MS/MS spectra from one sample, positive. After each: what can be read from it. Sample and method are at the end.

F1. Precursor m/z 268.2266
95.0833 6
98.0602 55 C5H8NO+
137.1345 6
147.1150 5
153.1228 5
167.1098 4
171.1232 6
191.1401 4
191.1749 6
213.0168 5
221.1858 5
231.1412 4
233.1787 6
248.2142 4
249.1834 6
251.1931 5
266.1852 5
268.2271 100 C16H30NO2+ precursor
Call: Ion formula probably C16H30NO2+. RT 5.6 min.

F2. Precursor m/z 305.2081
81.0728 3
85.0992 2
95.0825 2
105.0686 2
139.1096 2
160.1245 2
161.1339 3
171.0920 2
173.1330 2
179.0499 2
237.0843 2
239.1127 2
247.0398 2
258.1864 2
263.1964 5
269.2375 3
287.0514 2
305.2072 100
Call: Precursor loses C2H2O to 263.1964. RT 6.9 min.

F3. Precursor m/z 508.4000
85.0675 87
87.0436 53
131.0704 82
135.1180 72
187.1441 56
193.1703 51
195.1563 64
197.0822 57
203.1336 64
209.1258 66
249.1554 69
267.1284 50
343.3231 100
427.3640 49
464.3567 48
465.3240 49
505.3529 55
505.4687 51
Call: Ion formula probably C30H54NO5+. RT 8.3 min.

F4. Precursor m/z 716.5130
81.0310 7
115.1113 41 C7H15O+
116.1140 6
117.0911 26 C6H13O2+
173.1535 100 C10H21O2+
174.1559 19
175.1344 23
185.1342 6
214.1564 14
231.1949 32 C13H27O3+
233.1740 22 C12H25O4+
243.1759 12 C17H23O+
272.1989 10 C18H26NO+
289.2379 9 C16H33O4+
291.2170 10 C15H31O5+
347.2754 6 C26H35+
369.2577 7 C28H33+
371.2384 6 C27H31O+
Call: Ion formula probably C35H74NO13+. This spectrum alone may not be enough to confirm it. RT 9.7 min.

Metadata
Organism: Homo sapiens
Instrument: maXis
Preparation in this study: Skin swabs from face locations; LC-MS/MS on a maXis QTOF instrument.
Treatment: no cleanser (washout, water only)
Time: end of washout, week 4
Material: facial skin swab
Study: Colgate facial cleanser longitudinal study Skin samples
